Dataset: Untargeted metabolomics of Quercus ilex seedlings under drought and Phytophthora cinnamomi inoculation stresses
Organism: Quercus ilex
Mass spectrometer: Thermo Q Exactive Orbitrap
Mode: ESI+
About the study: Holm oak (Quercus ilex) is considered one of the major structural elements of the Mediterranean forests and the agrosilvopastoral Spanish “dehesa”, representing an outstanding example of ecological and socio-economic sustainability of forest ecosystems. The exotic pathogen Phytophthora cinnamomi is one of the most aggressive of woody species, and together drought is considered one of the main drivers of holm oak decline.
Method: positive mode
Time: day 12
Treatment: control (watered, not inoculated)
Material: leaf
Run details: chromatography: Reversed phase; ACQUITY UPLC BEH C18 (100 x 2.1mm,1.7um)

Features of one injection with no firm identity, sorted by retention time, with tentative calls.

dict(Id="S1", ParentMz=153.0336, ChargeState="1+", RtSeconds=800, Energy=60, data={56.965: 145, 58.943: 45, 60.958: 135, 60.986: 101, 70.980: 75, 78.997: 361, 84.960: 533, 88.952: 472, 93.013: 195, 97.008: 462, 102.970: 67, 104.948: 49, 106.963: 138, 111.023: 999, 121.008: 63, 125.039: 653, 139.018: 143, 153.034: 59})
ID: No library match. No confident formula. Neutral losses: CO to 125.039, C2H2O to 111.023. The spectrum may be mixed.

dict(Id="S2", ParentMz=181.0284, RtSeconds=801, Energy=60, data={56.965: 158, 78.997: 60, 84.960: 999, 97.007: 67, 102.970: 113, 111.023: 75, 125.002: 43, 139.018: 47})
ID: Probably not a sample metabolite as such: calcium adduct ion, CaC6H9N2O2+. The spectrum may be mixed.

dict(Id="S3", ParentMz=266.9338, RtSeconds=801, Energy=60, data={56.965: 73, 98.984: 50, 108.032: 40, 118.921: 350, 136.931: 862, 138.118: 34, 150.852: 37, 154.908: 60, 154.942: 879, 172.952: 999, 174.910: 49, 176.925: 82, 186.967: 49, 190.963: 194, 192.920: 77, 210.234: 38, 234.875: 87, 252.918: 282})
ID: Reads as inorganic or metal-containing ion.

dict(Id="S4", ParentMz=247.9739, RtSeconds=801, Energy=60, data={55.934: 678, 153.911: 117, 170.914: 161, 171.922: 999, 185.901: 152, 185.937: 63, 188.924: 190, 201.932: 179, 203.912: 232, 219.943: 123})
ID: Reads as inorganic or metal-containing ion.

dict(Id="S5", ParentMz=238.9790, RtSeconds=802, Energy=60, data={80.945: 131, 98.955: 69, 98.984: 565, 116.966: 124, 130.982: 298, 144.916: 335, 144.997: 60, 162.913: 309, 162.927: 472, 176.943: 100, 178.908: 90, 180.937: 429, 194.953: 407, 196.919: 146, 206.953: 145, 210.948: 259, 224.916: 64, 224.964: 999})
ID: Reads as inorganic or metal-containing ion.

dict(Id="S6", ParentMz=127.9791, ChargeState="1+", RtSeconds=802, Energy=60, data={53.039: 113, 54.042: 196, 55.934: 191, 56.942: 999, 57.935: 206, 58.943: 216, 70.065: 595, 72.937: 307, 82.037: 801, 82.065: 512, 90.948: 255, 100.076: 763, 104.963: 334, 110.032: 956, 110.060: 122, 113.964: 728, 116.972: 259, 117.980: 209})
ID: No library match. No confident formula.

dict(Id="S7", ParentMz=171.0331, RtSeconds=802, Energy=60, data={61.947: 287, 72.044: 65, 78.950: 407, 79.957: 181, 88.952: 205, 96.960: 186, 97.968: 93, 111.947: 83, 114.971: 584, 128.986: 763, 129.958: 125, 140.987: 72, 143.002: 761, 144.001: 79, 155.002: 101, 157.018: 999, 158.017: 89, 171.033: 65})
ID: Reads as inorganic or metal-containing ion.

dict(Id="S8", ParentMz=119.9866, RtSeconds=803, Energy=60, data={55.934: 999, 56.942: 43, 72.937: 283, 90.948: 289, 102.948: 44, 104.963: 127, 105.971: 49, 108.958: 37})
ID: Reads as inorganic or metal-containing ion.
